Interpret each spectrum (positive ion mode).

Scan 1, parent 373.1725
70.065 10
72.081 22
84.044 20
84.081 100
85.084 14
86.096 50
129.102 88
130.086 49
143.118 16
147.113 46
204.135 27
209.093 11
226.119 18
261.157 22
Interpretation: Tentatively PyroGlu-Asp-Lys, NCCCCC(NC(=O)C(CC(=O)O)NC(=O)C1CCC(=O)N1)C(=O)O or a related isomer (C15H24N4O7, [M+H]+). It comes off at 63 s.
Structure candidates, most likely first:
PyroGlu-Asp-Lys, NCCCCC(NC(=O)C(CC(=O)O)NC(=O)C1CCC(=O)N1)C(=O)O as [M+H]+ (33%)
Glu-Asp-Lys, NCCCCC(NC(=O)C(CC(=O)O)NC(=O)C(N)CCC(=O)O)C(=O)O as [M+H-H2O]+ (3%)
none of these (64%)
Annotated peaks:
70.065 = C4H8N+
72.081 = C4H10N+
84.044 = C4H6NO+
84.081 = C5H10N+
86.096 = C5H12N+
129.102 = C6H13N2O+
130.086 = C6H12NO2+
143.118 = C7H15N2O+
147.113 = C6H15N2O2+
209.093 = C10H13N2O3+
226.119 = C10H16N3O3+

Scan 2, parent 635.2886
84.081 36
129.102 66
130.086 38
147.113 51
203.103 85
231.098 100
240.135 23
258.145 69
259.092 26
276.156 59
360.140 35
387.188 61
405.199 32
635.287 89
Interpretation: Low-mass fragments fit 147.113 C6H15N2O2+, 130.086 C6H12NO2+, 129.102 C6H13N2O+, 84.081 C5H10N+. It comes off at 71 s.

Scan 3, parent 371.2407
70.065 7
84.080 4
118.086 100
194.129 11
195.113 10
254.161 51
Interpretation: Tentative composition C16H31N6O4+. This scan alone may not settle the call. It comes off at 73 s.
Structure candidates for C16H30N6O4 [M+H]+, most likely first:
Arg-Pro-Val, CC(C)C(NC(=O)C1CCCN1C(=O)C(N)CCCN=C(N)N)C(=O)O (12%)
none of these (88%)
Annotated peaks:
70.065 = C4H8N+
84.080 = C5H10N+
118.086 = C5H12NO2+
194.129 = C10H16N3O+
195.113 = C10H15N2O2+
254.161 = C11H20N5O2+

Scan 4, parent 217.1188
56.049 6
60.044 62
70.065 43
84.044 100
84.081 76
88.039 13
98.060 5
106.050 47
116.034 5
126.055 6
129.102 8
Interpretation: Ion C9H17N2O4+, likely [M+H]+ of C9H16N2O4; structure open. Likely class: Carboxylic acids and derivatives. It comes off at 64 s.
Annotated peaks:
56.049 = C3H6N+
60.044 = C2H6NO+
70.065 = C4H8N+
84.044 = C4H6NO+
84.081 = C5H10N+
88.039 = C3H6NO2+
98.060 = C5H8NO+
106.050 = C3H8NO3+
116.034 = C4H6NO3+
126.055 = C6H8NO2+ (C3H9NO2 lost)
129.102 = C6H13N2O+ (C3H4O3 lost)

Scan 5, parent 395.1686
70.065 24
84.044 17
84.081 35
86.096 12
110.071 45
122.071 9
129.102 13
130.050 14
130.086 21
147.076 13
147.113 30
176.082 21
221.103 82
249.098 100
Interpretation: Ion C16H23N6O6+, likely [M+H]+ of C16H22N6O6; structure open. Likely class: Polypeptides. This scan alone may not settle the call. It comes off at 53 s.
Structure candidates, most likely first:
NC(=O)CCC(NC(=O)C(Cc1cnc[nH]1)NC(=O)C1CCC(=O)N1)C(=O)O as [M+H]+ (in silico) (13%)
NC(=O)CCC(NC(=O)C(Cc1cnc[nH]1)NC(=O)C(N)CCC(=O)O)C(=O)O as [M+H-H2O]+ (9%)
none of these (78%)
Annotated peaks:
70.065 = C4H8N+
84.044 = C4H6NO+
84.081 = C5H10N+
86.096 = C5H12N+
110.071 = C5H8N3+
122.071 = C6H8N3+
129.102 = C6H13N2O+
130.050 = C5H8NO3+
130.086 = C6H12NO2+
147.076 = C5H11N2O3+
147.113 = C6H15N2O2+
176.082 = C9H10N3O+
221.103 = C10H13N4O2+
249.098 = C11H13N4O3+

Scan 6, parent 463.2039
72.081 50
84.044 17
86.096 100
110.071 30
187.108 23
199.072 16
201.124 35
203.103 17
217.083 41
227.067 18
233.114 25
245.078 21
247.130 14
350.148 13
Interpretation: Tentative composition C18H31N4O10+. The call may need more than this one scan. It comes off at 102 s.
Annotated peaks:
72.081 = C4H10N+
84.044 = C4H6NO+
86.096 = C5H12N+
110.071 = C5H8N3+
187.108 = C8H15N2O3+
199.072 = C8H11N2O4+
201.124 = C9H17N2O3+
203.103 = C8H15N2O4+
227.067 = C9H11N2O5+
245.078 = C9H13N2O6+
350.148 = C17H22N2O6+•

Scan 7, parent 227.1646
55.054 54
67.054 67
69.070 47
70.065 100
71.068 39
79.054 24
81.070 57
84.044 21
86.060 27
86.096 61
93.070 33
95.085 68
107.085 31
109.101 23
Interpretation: Low-mass fragments fit 109.101 C8H13+, 107.085 C8H11+, 95.085 C7H11+, 93.070 C7H9+, 81.070 C6H9+, 79.054 C6H7+, 69.070 C5H9+, 67.054 C5H7+, 55.054 C4H7+. It comes off at 91 s.

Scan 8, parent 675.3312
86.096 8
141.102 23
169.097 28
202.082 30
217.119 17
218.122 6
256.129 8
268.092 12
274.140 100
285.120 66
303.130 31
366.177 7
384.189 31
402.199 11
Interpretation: Ion C27H47N8O12+, likely [M+H]+ of C27H46N8O12; structure open. It comes off at 114 s.
Annotated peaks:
86.096 = C5H12N+
141.102 = C7H13N2O+
169.097 = C8H13N2O2+
202.082 = C7H12N3O4+
217.119 = C9H17N2O4+
256.129 = C11H18N3O4+
268.092 = C11H14N3O5+
402.199 = C16H28N5O7+

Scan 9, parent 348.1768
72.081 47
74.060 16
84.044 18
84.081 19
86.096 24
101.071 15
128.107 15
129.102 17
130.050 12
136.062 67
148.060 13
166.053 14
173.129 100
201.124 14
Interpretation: Ion C14H26N3O7+, likely [M+H]+ of C14H25N3O7; structure open. This scan alone may not settle the call. It comes off at 69 s.
Structure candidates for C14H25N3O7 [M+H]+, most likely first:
Ile-Asp-Thr, CCC(C)C(N)C(=O)NC(CC(=O)O)C(=O)NC(C(=O)O)C(C)O (13%)
Leu-Asp-Thr, CC(C)CC(N)C(=O)NC(CC(=O)O)C(=O)NC(C(=O)O)C(C)O (4%)
none of these (83%)
Annotated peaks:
72.081 = C4H10N+
74.060 = C3H8NO+
84.044 = C4H6NO+
84.081 = C5H10N+
86.096 = C5H12N+
101.071 = C4H9N2O+
128.107 = C7H14NO+
129.102 = C6H13N2O+
130.050 = C5H8NO3+
148.060 = C5H10NO4+
166.053 = C11H6N2+•
173.129 = C8H17N2O2+
201.124 = C9H17N2O3+

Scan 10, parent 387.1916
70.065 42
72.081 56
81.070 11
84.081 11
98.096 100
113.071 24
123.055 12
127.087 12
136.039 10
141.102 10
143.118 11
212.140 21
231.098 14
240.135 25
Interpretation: Tentative composition C21H27N2O5+. It comes off at 92 s.
Annotated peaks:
70.065 = C4H8N+
72.081 = C4H10N+
81.070 = C6H9+
84.081 = C5H10N+
98.096 = C6H12N+
113.071 = C5H9N2O+
123.055 = C6H7N2O+
127.087 = C6H11N2O+
136.039 = C7H6NO2+
141.102 = C7H13N2O+
143.118 = C7H15N2O+
231.098 = C9H15N2O5+
240.135 = C13H20O4+•

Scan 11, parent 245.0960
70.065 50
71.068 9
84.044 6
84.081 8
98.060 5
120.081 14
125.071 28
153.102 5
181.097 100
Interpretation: Tentatively Cyclo(L-Pro-OMet), C[S+]([O-])CCC1NC(=O)C2CCCN2C1=O or a related isomer (C10H16N2O3S, [M+H]+). Likely class: Carboxylic acids and derivatives. This scan alone may not settle the call. It comes off at 103 s.
Structure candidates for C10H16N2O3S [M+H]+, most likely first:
Cyclo(L-Pro-OMet), C[S+]([O-])CCC1NC(=O)C2CCCN2C1=O (50%)
none of these (50%)
Annotated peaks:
70.065 = C4H8N+
84.044 = C4H6NO+
84.081 = C5H10N+
98.060 = C5H8NO+
120.081 = C8H10N+
125.071 = C6H9N2O+
153.102 = C8H13N2O+ (C2H4O2S lost)
181.097 = C9H13N2O2+ (CH4OS lost)

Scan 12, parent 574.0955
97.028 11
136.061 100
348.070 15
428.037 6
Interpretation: Ion C16H26N5O14P2+, likely [M+H]+ of C16H25N5O14P2; structure open. Likely class: Purine nucleotides. It comes off at 62 s.
Structure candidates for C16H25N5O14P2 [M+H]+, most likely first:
CC1OC(OP(=O)(O)OP(=O)(O)OCC2OC(n3cnc4c(N)ncnc43)C(O)C2O)C(O)C(O)C1O (17%)
CC(OP(=O)(OCC1OC(n2cnc3c(N)ncnc32)C(O)C1O)OP(=O)(O)O)C(O)C(O)C(O)C=O (4%)
none of these (79%)
Annotated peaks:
97.028 = C5H5O2+
428.037 = C10H16N5O10P2+

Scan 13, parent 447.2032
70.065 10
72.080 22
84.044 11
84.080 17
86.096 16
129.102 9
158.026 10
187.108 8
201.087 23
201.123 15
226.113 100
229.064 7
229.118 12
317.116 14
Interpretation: Low-mass fragments fit 86.096 C5H12N+, 84.080 C5H10N+, 84.044 C4H6NO+, 72.080 C4H10N+, 70.065 C4H8N+. It comes off at 74 s.

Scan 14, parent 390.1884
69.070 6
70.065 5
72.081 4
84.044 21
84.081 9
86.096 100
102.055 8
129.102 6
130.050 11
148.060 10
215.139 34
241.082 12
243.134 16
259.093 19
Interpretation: Ion C16H28N3O8+, likely [M+H]+ of C16H27N3O8; structure open. It comes off at 98 s.
Structure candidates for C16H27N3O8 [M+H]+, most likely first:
Ile-Glu-Glu, CCC(C)C(N)C(=O)NC(CCC(=O)O)C(=O)NC(CCC(=O)O)C(=O)O (9%)
Leu-Glu-Glu, CC(C)CC(N)C(=O)NC(CCC(=O)O)C(=O)NC(CCC(=O)O)C(=O)O (4%)
none of these (87%)
Annotated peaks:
69.070 = C5H9+
70.065 = C4H8N+
72.081 = C4H10N+
84.044 = C4H6NO+
84.081 = C5H10N+
86.096 = C5H12N+
102.055 = C4H8NO2+
129.102 = C6H13N2O+
130.050 = C5H8NO3+
148.060 = C5H10NO4+
215.139 = C10H19N2O3+
241.082 = C10H13N2O5+
243.134 = C11H19N2O4+
259.093 = C10H15N2O6+

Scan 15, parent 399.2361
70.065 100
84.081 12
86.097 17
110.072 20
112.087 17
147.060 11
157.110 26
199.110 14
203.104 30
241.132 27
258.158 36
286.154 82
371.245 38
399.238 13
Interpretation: Tentative composition C17H31N6O5+. It comes off at 107 s.
Annotated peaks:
70.065 = C4H8N+
84.081 = C5H10N+
86.097 = C5H12N+
110.072 = C5H8N3+
112.087 = C5H10N3+
199.110 = C12H13N3+•
203.104 = C9H11N6+
241.132 = C12H19NO4+•
286.154 = C16H20N3O2+
399.238 = C17H31N6O5+ (precursor)

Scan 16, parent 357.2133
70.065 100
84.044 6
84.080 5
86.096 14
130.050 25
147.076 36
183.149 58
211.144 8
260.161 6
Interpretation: Tentatively Ile-Pro-Gln, CCC(C)C(N)C(=O)N1CCCC1C(=O)NC(CCC(N)=O)C(=O)O or a related isomer (C16H28N4O5, [M+H]+). It comes off at 90 s.
Structure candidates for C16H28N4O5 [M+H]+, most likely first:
Leu-Pro-Gln, CC(C)CC(N)C(=O)N1CCCC1C(=O)NC(CCC(N)=O)C(=O)O (24%)
Ile-Pro-Gln, CCC(C)C(N)C(=O)N1CCCC1C(=O)NC(CCC(N)=O)C(=O)O (15%)
none of these (61%)
Annotated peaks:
70.065 = C4H8N+
84.044 = C4H6NO+
84.080 = C5H10N+
86.096 = C5H12N+
130.050 = C5H8NO3+
147.076 = C5H11N2O3+
183.149 = C10H19N2O+
211.144 = C11H19N2O2+
260.161 = C11H22N3O4+ (C5H7NO lost)

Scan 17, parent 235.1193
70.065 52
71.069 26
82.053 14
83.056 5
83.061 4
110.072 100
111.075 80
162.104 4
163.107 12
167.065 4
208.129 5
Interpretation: Likely Cyclo(his-pro), O=C1C(Cc2cnc[nH]2)N=C(O)C2CCCN12 (C11H14N4O2, [M+H]+). Likely class: Carboxylic acids and derivatives. It comes off at 55 s.
Structure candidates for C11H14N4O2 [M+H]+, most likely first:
Cyclo(his-pro), O=C1C(Cc2cnc[nH]2)N=C(O)C2CCCN12 (81%)
none of these (19%)
Annotated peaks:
70.065 = C4H8N+ pyrrolinium (proline/pyrrolidine immonium)
83.061 = C4H7N2+
110.072 = C5H8N3+ histidine immonium

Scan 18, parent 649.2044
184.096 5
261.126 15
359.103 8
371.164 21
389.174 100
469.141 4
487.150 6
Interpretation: Tentative formulas, best first: C33H33N2O12+, score 0.20. It comes off at 82 s.

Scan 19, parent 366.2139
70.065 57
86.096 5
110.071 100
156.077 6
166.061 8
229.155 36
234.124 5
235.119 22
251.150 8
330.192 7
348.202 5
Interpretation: Ion C17H28N5O4+, likely [M+H]+ of C17H27N5O4; structure open. It comes off at 83 s.
Structure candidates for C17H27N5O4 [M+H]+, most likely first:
CC(C)CC(NC(=O)C1CCCN1C(=O)C(N)Cc1cnc[nH]1)C(=O)O (28%)
CCC(C)C(NC(=O)C1CCCN1C(=O)C(N)Cc1cnc[nH]1)C(=O)O (17%)
none of these (55%)
Annotated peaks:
70.065 = C4H8N+
86.096 = C5H12N+
110.071 = C5H8N3+
156.077 = C6H10N3O2+
166.061 = C7H8N3O2+
229.155 = C11H21N2O3+
234.124 = C12H16N3O2+
235.119 = C11H15N4O2+
251.150 = C12H19N4O2+
330.192 = C17H24N5O2+ (2 H2O lost)
348.202 = C17H26N5O3+ (H2O lost)

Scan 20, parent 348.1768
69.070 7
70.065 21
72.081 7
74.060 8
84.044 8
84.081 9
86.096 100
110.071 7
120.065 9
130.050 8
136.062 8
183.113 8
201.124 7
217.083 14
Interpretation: Tentatively Ile-Asp-Thr, CCC(C)C(N)C(=O)NC(CC(=O)O)C(=O)NC(C(=O)O)C(C)O or a related isomer (C14H25N3O7, [M+H]+). Likely class: Polypeptides. It comes off at 103 s.
Structure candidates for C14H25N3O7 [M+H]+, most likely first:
Ile-Asp-Thr, CCC(C)C(N)C(=O)NC(CC(=O)O)C(=O)NC(C(=O)O)C(C)O (35%)
Leu-Asp-Thr, CC(C)CC(N)C(=O)NC(CC(=O)O)C(=O)NC(C(=O)O)C(C)O (5%)
none of these (60%)
Annotated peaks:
69.070 = C5H9+
70.065 = C4H8N+
72.081 = C4H10N+
74.060 = C3H8NO+
84.044 = C4H6NO+
84.081 = C5H10N+
86.096 = C5H12N+
110.071 = C5H8N3+
120.065 = C4H10NO3+
130.050 = C5H8NO3+
183.113 = C9H15N2O2+
201.124 = C9H17N2O3+
217.083 = C8H13N2O5+

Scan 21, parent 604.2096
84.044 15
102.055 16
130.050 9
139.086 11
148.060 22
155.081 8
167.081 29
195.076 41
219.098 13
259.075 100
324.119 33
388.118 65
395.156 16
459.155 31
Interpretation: Ion C23H34N5O14+, likely [M+H]+ of C23H33N5O14; structure open. This scan alone may not settle the call. It comes off at 89 s.
Structure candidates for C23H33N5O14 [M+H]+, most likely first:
CC(O)C(NC(=O)C1CCC(=O)N1)C(=O)NC(CCC(=O)O)C(=O)NC(CC(=O)O)C(=O)NC(CCC(=O)O)C(=O)O (in silico) (11%)
none of these (89%)
Annotated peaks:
84.044 = C4H6NO+
102.055 = C4H8NO2+
130.050 = C5H8NO3+
139.086 = C7H11N2O+
148.060 = C5H10NO4+
155.081 = C7H11N2O2+
167.081 = C8H11N2O2+
195.076 = C9H11N2O3+
219.098 = C8H15N2O5+
259.075 = C18H11O2+
324.119 = C14H18N3O6+

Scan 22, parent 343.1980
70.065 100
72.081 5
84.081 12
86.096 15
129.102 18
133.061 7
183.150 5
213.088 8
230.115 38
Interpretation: Tentatively Ile-Pro-Asn, CCC(C)C(N)C(=O)N1CCCC1C(=O)NC(CC(N)=O)C(=O)O or a related isomer (C15H26N4O5, [M+H]+). It comes off at 101 s.
Structure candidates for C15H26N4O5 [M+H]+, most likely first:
Leu-Pro-Asn, CC(C)CC(N)C(=O)N1CCCC1C(=O)NC(CC(N)=O)C(=O)O (7%)
Ile-Pro-Asn, CCC(C)C(N)C(=O)N1CCCC1C(=O)NC(CC(N)=O)C(=O)O (4%)
none of these (89%)
Annotated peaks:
70.065 = C4H8N+
72.081 = C4H10N+
84.081 = C5H10N+
86.096 = C5H12N+
129.102 = C6H13N2O+
133.061 = C4H9N2O3+
183.150 = C10H19N2O+

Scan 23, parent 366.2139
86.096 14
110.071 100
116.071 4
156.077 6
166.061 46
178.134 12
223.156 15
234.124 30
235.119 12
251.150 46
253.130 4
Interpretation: Tentatively CC(C)CC(N)C(=O)NC(Cc1cnc[nH]1)C(=O)N1CCCC1C(=O)O or a related isomer (C17H27N5O4, [M+H]+). It comes off at 96 s.
Structure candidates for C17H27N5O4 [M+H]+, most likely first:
CC(C)CC(N)C(=O)NC(Cc1cnc[nH]1)C(=O)N1CCCC1C(=O)O (28%)
CCC(C)C(N)C(=O)NC(Cc1cnc[nH]1)C(=O)N1CCCC1C(=O)O (11%)
none of these (61%)
Annotated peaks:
86.096 = C5H12N+
110.071 = C5H8N3+
116.071 = C5H10NO2+
156.077 = C6H10N3O2+
166.061 = C7H8N3O2+
178.134 = C10H16N3+
223.156 = C11H19N4O+
234.124 = C12H16N3O2+
235.119 = C11H15N4O2+
251.150 = C12H19N4O2+
253.130 = C11H17N4O3+

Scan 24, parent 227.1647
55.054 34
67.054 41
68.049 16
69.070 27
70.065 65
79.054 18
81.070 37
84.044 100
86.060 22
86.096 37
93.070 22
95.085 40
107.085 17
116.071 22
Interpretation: Low-mass fragments fit 107.085 C8H11+, 95.085 C7H11+, 93.070 C7H9+, 81.070 C6H9+, 79.054 C6H7+, 69.070 C5H9+, 67.054 C5H7+, 55.054 C4H7+. It comes off at 64 s.

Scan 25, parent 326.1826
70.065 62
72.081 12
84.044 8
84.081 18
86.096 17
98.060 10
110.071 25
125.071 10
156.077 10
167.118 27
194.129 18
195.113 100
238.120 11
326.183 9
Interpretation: Ion C14H24N5O4+, likely [M+H]+ of C14H23N5O4; structure open. Likely class: Carboxylic acids and derivatives. It comes off at 100 s.
Annotated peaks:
70.065 = C4H8N+
72.081 = C4H10N+
84.044 = C4H6NO+
84.081 = C5H10N+
86.096 = C5H12N+
98.060 = C5H8NO+
110.071 = C5H8N3+
125.071 = C6H9N2O+
156.077 = C6H10N3O2+
167.118 = C9H15N2O+
194.129 = C10H16N3O+
195.113 = C10H15N2O2+
326.183 = C14H24N5O4+ (precursor)

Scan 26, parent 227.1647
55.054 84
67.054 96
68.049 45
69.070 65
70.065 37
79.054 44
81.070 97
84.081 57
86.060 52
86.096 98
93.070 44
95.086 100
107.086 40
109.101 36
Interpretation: Low-mass fragments fit 109.101 C8H13+, 107.086 C8H11+, 95.086 C7H11+, 93.070 C7H9+, 81.070 C6H9+, 79.054 C6H7+, 69.070 C5H9+, 67.054 C5H7+, 55.054 C4H7+. It comes off at 40 s.

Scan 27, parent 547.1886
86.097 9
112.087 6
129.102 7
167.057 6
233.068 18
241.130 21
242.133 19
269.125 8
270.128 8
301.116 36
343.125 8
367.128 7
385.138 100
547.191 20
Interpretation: Low-mass fragments fit 129.102 C6H13N2O+, 112.087 C5H10N3+, 86.097 C5H12N+. It comes off at 89 s.

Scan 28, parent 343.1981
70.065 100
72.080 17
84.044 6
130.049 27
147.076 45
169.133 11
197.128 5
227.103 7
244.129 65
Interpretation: [M+H]+ of C15H26N4O5; probably Val-Pro-Gln, CC(C)C(N)C(=O)N1CCCC1C(=O)NC(CCC(N)=O)C(=O)O or a near isomer. Likely class: Carboxylic acids and derivatives. It comes off at 55 s.
Structure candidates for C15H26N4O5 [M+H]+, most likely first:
Val-Pro-Gln, CC(C)C(N)C(=O)N1CCCC1C(=O)NC(CCC(N)=O)C(=O)O (70%)
none of these (30%)
Annotated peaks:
70.065 = C4H8N+
72.080 = C4H10N+
84.044 = C4H6NO+
130.049 = C5H8NO3+
147.076 = C5H11N2O3+
169.133 = C9H17N2O+
197.128 = C10H17N2O2+
227.103 = C10H15N2O4+
244.129 = C10H18N3O4+ (C5H9NO lost)

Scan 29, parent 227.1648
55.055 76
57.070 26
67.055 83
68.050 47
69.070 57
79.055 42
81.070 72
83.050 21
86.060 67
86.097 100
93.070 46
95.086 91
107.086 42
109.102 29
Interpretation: Low-mass fragments fit 109.102 C8H13+, 95.086 C7H11+, 93.070 C7H9+, 83.050 C5H7O+, 81.070 C6H9+, 79.055 C6H7+, 69.070 C5H9+, 67.055 C5H7+, 57.070 C4H9+, 55.055 C4H7+. It comes off at 32 s.

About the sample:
Organism or sample type: Escherichia coli
MS platform: Orbitrap ID-X
Study design: Lasso peptide biosynthetic gene clusters were expressed in heterologous hosts (Burkholderia, Escherichia coli, Streptomyces coelicolor). Cultures were grown in different media and extracted with several methods, with empty-vector strains as controls.
Medium: LB
Extract: methanol pellet extraction
Method: Orbitrap ID-X LC-MS/MS
Project: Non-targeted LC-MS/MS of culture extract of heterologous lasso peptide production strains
